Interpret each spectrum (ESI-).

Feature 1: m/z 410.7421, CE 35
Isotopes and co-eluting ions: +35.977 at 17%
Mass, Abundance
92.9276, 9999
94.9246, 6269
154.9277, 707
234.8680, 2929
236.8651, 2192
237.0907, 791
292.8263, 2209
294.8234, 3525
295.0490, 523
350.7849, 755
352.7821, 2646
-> Reads as inorganic or metal-containing ion. Estimated probability 0.80. Elutes at 1.0 min.

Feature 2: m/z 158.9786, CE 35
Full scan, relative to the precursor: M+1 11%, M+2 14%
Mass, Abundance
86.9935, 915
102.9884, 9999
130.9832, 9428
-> Likely magnesium adduct ion: MgC3H3O6-. Estimated probability 0.86. Elutes at 0.7 min.

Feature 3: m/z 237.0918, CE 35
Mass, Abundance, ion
79.9570, 4958, 
94.9247, 3447, 
106.9805, 459, C2H3O3S-
237.0908, 9999, C8H17N2O4S- precursor
-> [M-H]- of C8H18N2O4S; probably 4-(2-Hydroxyethyl)-1-piperazineethanesulfonic acid, O=S(=O)(O)CCN1CCN(CCO)CC1 or a near isomer. Class: Diazinanes. Estimated probability 0.77. Elutes at 1.0 min.
Ranked candidates for C8H18N2O4S [M-H]-: 4-(2-Hydroxyethyl)-1-piperazineethanesulfonic acid, O=S(=O)(O)CCN1CCN(CCO)CC1, p=0.44; not listed, p=0.56

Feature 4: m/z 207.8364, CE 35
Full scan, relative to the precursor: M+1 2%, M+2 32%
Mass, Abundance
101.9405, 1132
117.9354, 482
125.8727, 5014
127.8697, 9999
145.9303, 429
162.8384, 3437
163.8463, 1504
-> Reads as inorganic or metal-containing ion. Estimated probability 0.80. Elutes at 1.4 min.

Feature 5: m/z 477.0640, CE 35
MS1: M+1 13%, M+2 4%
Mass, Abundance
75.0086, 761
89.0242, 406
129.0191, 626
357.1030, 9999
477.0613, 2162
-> Not annotated. Elutes at 1.0 min.

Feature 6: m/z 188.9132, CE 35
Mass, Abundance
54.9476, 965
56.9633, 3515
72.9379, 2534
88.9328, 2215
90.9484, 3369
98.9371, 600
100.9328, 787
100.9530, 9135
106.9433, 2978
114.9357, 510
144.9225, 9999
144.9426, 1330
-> Reads as inorganic or metal-containing ion. Estimated probability 0.80. Elutes at 0.1 min.

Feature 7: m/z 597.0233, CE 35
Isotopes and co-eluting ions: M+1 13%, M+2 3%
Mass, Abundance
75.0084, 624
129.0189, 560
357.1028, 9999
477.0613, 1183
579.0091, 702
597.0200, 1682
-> Not annotated. Elutes at 1.1 min.

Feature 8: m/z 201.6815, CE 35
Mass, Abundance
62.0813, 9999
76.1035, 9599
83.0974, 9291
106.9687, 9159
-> Reads as inorganic or metal-containing ion. This scan alone may not settle the call. Estimated probability 0.78. The spectrum may be mixed. Elutes at 0.0 min.

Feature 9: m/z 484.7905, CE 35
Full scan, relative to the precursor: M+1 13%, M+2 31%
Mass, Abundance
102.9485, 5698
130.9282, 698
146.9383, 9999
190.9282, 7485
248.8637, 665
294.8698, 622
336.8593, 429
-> Reads as inorganic or metal-containing ion. Estimated probability 0.80. Elutes at 0.1 min.

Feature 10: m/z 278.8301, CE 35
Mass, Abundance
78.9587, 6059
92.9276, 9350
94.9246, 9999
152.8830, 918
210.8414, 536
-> Reads as inorganic or metal-containing ion. Estimated probability 0.80. Elutes at 1.0 min.

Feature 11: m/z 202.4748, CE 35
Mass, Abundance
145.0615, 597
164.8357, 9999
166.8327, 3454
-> Reads as multiply charged ion. Another ion of the same compound would help confirm this. Estimated probability 0.90. The spectrum may be mixed. Elutes at 1.0 min.

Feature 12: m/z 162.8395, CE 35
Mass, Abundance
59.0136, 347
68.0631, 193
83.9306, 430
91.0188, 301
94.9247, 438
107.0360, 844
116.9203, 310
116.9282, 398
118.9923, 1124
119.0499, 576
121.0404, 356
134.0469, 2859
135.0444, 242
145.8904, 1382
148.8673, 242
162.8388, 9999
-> No confident match or formula. Elutes at 1.5 min.

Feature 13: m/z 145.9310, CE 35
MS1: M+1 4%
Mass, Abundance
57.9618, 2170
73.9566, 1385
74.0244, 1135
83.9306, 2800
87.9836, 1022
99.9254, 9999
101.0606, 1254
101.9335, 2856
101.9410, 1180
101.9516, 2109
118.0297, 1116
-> Reads as inorganic or metal-containing ion. Estimated probability 0.80. Elutes at 0.2 min.

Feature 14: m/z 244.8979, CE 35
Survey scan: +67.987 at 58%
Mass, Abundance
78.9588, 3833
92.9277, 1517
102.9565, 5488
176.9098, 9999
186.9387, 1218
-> Reads as inorganic or metal-containing ion. Estimated probability 0.80. Elutes at 1.0 min.

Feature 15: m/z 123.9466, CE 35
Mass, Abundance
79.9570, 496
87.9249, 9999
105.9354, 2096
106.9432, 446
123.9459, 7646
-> Reads as inorganic or metal-containing ion. Estimated probability 0.80. Elutes at 1.5 min.

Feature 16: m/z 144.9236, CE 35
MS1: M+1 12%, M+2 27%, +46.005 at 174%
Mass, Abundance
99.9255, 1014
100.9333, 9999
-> Reads as inorganic or metal-containing ion. Estimated probability 0.80. Elutes at 0.8 min.

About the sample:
Species: Homo sapiens
Instrument: Thermo Orbitrap Fusion Lumos Tribrid
Clinical group: leukemia
Method: reversed-phase negative mode
Material: pre-infusion CD19 CAR-T cells
This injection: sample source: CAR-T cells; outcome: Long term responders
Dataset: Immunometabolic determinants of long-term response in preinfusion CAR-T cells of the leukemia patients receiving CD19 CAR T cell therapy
